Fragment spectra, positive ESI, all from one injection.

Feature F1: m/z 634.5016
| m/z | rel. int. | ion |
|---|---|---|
| 81.0704 | 2 | C6H9+ |
| 83.0862 | 1 | C6H11+ |
| 85.0656 | 1 | C5H9O+ |
| 93.0705 | 1 | C7H9+ |
| 95.0862 | 2 | C7H11+ |
| 97.0652 | 1 | C6H9O+ |
| 97.1015 | 1 | C7H13+ |
| 104.1073 | 1 | C5H14NO+ |
| 107.0859 | 1 | C8H11+ |
| 109.1018 | 1 | C8H13+ |
| 117.0546 | 1 | C5H9O3+ |
| 119.0860 | 1 | C9H11+ |
| 121.1013 | 1 |  |
| 123.1168 | 1 | C9H15+ |
| 131.0860 | 1 | C10H11+ |
| 135.1169 | 1 | C10H15+ |
| 159.1174 | 1 | C12H15+ |
| 165.0673 | 1 |  |
| 243.2137 | 1 |  |
| 286.8003 | 1 |  |
| 293.2519 | 1 |  |
| 348.2504 | 11 | C19H35NNaO3+ |
| 362.2665 | 12 | C20H37NNaO3+ |
| 362.3098 | 1 |  |
| 574.4843 | 1 | C36H64NO4+ |
| 598.7771 | 1 |  |
| 602.4225 | 1 |  |
| 634.5025 | 100 | precursor |
Best ion formula, uncertain: C36H69NNaO6+. Another ion of the same compound would help confirm this. Estimated probability 0.81. Retention 771 s.

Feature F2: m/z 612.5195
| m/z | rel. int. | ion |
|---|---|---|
| 79.0547 | 2 |  |
| 81.0705 | 5 | C6H9+ |
| 83.0861 | 4 | C6H11+ |
| 90.0555 | 100 | C3H8NO2+ |
| 93.0705 | 2 |  |
| 95.0860 | 5 | C7H11+ |
| 97.1017 | 4 | C7H13+ |
| 107.0860 | 3 |  |
| 109.1015 | 3 |  |
| 111.1170 | 2 |  |
| 121.1012 | 6 |  |
| 123.1170 | 2 |  |
| 135.1169 | 5 | C10H15+ |
| 149.1327 | 2 |  |
| 163.1481 | 1 |  |
| 219.2098 | 2 |  |
| 233.2262 | 2 |  |
| 237.2205 | 2 |  |
| 251.2372 | 1 |  |
| 266.2473 | 3 |  |
| 280.2634 | 3 |  |
| 294.2428 | 1 |  |
| 308.2581 | 2 |  |
| 326.2687 | 23 | C19H36NO3+ |
| 340.2843 | 23 | C20H38NO3+ |
| 341.2881 | 1 |  |
| 344.2792 | 5 | C19H38NO4+ |
| 358.2950 | 6 | C20H40NO4+ |
Best ion formula, uncertain: C36H70NO6+. Estimated probability 0.82. Retention 774 s.

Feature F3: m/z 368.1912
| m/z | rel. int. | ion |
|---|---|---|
| 79.0548 | 6 | C6H7+ |
| 81.0705 | 29 | C6H9+ |
| 85.0654 | 12 | C5H9O+ |
| 95.0499 | 2 |  |
| 99.0810 | 5 | C6H11O+ |
| 113.0965 | 59 | C7H13O+ |
| 117.0549 | 8 | C5H9O3+ |
| 119.0861 | 2 |  |
| 123.1173 | 4 |  |
| 141.1276 | 4 |  |
| 143.0704 | 5 | C7H11O3+ |
| 157.0862 | 11 | C8H13O3+ |
| 171.1016 | 100 | C9H15O3+ |
| 259.1324 | 3 |  |
| 273.1492 | 3 |  |
| 287.1650 | 2 |  |
| 303.9205 | 2 |  |
| 305.1393 | 2 |  |
| 305.1751 | 2 |  |
| 315.1590 | 5 |  |
| 315.1958 | 2 |  |
| 327.1565 | 2 |  |
| 333.1335 | 2 |  |
| 333.1691 | 6 |  |
| 333.2073 | 3 |  |
| 351.1392 | 2 |  |
| 351.1771 | 4 |  |
| 351.2180 | 2 |  |
C15H30NO9+; most likely C15H26O9 as [M+NH4]+. No structure assigned. Estimated probability 0.85. Retention 793 s.
Candidates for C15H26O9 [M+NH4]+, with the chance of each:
2,2-bis(ethoxycarbonyloxymethyl)butyl ethyl carbonate, CCOC(=O)OCC(CC)(COC(=O)OCC)COC(=O)OCC: 0.14
not listed: 0.86

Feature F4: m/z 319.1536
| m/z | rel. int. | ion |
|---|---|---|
| 93.0702 | 18 | C7H9+ |
| 95.0860 | 18 | C7H11+ |
| 119.0858 | 21 | C9H11+ |
| 145.1017 | 23 |  |
| 157.1012 | 29 | C12H13+ |
| 159.1166 | 20 | C12H15+ |
| 171.1165 | 20 | C13H15+ |
| 173.0969 | 19 | C12H13O+ |
| 185.0965 | 17 | C13H13O+ |
| 187.1121 | 19 | C13H15O+ |
| 199.1114 | 26 | C14H15O+ |
| 213.1275 | 30 | C15H17O+ |
| 227.1065 | 17 | C15H15O2+ |
| 227.1429 | 26 | C16H19O+ |
| 231.1377 | 23 | C15H19O2+ |
| 241.1222 | 34 | C16H17O2+ |
| 241.1590 | 22 | C17H21O+ |
| 255.1384 | 26 | C17H19O2+ |
| 255.1738 | 19 |  |
| 259.1334 | 31 | C16H19O3+ |
| 259.1691 | 22 |  |
| 273.1490 | 35 | C17H21O3+ |
| 273.1852 | 22 |  |
| 283.1696 | 20 |  |
| 287.1304 | 21 |  |
| 301.1440 | 44 | C18H21O4+ |
| 301.1799 | 38 |  |
| 319.1543 | 100 | precursor |
C18H23O5+; most likely C18H22O5 as [M+H]+. No structure assigned. Estimated probability 0.85. Retention 807 s.

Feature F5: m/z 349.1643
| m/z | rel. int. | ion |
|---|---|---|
| 81.0706 | 28 | C6H9+ |
| 82.9454 | 30 |  |
| 107.0860 | 37 | C8H11+ |
| 119.0857 | 34 | C9H11+ |
| 135.0806 | 38 |  |
| 145.1009 | 30 |  |
| 149.0958 | 26 | C10H13O+ |
| 157.1014 | 29 | C12H13+ |
| 171.1171 | 31 | C13H15+ |
| 173.0959 | 33 | C12H13O+ |
| 187.1116 | 33 | C13H15O+ |
| 211.1122 | 28 | C15H15O+ |
| 229.1223 | 41 | C15H17O2+ |
| 239.1424 | 31 | C17H19O+ |
| 243.1026 | 27 | C15H15O3+ |
| 243.1382 | 32 | C16H19O2+ |
| 257.1528 | 45 |  |
| 271.1331 | 40 | C17H19O3+ |
| 271.1676 | 36 |  |
| 285.1490 | 42 | C18H21O3+ |
| 285.1848 | 35 |  |
| 289.1447 | 26 | C17H21O4+ |
| 303.1594 | 34 | C18H23O4+ |
| 303.1961 | 27 |  |
| 313.1799 | 29 |  |
| 331.1538 | 60 | C19H23O5+ |
| 331.1905 | 62 |  |
| 349.1644 | 100 | precursor |
C19H25O6+; most likely C19H24O6 as [M+H]+. No structure assigned. Estimated probability 0.86. Retention 827 s.

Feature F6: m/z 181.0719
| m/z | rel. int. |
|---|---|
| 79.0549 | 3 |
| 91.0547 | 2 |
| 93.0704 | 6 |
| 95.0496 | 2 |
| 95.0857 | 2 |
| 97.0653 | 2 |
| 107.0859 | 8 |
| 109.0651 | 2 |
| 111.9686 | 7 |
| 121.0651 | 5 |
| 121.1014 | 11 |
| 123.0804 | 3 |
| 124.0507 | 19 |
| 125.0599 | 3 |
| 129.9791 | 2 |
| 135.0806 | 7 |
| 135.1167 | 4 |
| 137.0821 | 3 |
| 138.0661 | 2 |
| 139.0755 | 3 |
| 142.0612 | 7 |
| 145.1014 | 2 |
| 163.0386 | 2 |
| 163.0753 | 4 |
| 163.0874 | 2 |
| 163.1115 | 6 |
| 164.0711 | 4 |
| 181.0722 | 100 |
C7H9N4O2+; most likely C7H8N4O2 as [M+H]+. No structure assigned. Retention 864 s.

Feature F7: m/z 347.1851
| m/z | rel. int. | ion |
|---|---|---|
| 80.9485 | 100 |  |
| 90.9772 | 20 |  |
| 107.0860 | 16 | C8H11+ |
| 119.0858 | 15 | C9H11+ |
| 121.0649 | 13 | C8H9O+ |
| 123.0805 | 14 | C8H11O+ |
| 135.0804 | 19 |  |
| 147.0803 | 14 | C10H11O+ |
| 157.1012 | 16 | C12H13+ |
| 197.1326 | 13 | C15H17+ |
| 199.1115 | 15 | C14H15O+ |
| 209.1331 | 13 | C16H17+ |
| 213.1268 | 22 | C15H17O+ |
| 220.9345 | 14 |  |
| 227.1071 | 16 | C15H15O2+ |
| 241.1220 | 20 | C16H17O2+ |
| 241.1591 | 13 | C17H21O+ |
| 255.1386 | 16 | C17H19O2+ |
| 269.1533 | 21 | C18H21O2+ |
| 278.8932 | 18 |  |
| 283.1337 | 15 | C18H19O3+ |
| 283.1693 | 22 | C19H23O2+ |
| 301.1438 | 17 | C18H21O4+ |
| 301.1803 | 27 | C19H25O3+ |
| 311.1637 | 16 | C20H23O3+ |
| 329.1375 | 19 |  |
| 329.1750 | 37 | C20H25O4+ |
| 347.1849 | 63 | precursor |
Composition C20H27O5+; not identified further. Estimated probability 0.99. Retention 900 s.

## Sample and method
Source given for the study: environmental samples
MS platform: Q Exactive
Preparation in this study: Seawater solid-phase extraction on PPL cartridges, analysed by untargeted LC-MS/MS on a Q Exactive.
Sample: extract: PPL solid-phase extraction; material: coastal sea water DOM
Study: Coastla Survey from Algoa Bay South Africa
